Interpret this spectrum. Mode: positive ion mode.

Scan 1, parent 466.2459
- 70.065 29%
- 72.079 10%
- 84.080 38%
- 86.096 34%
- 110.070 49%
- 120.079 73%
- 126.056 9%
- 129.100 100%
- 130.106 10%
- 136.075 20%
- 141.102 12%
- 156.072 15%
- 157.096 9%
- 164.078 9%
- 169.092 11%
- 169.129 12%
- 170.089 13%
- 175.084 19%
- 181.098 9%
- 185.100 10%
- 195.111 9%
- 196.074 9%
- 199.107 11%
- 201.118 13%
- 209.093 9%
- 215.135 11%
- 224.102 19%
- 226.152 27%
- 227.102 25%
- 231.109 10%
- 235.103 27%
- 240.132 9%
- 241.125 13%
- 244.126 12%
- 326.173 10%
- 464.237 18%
Small ions: 141.102 C7H13N2O+, 86.096 C5H12N+, 84.080 C5H10N+, 70.065 C4H8N+. Formula: undetermined. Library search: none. Retention time: 3.3 min.

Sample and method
Source given for the study: food metagenome
Mass spectrometer: maXis
Preparation in this study: Standard ethanol extraction; C18 reversed-phase UHPLC; Bruker maXis Impact Q-TOF, positive polarity data-dependent MS/MS.
Sample: method: C18 RP-UHPLC, positive polarity, Bruker maXis Impact; extract: ethanol; material: spiced, cooked chicken in chicken biryani
Study: GFOP - Food - Plate5 meat
Accession: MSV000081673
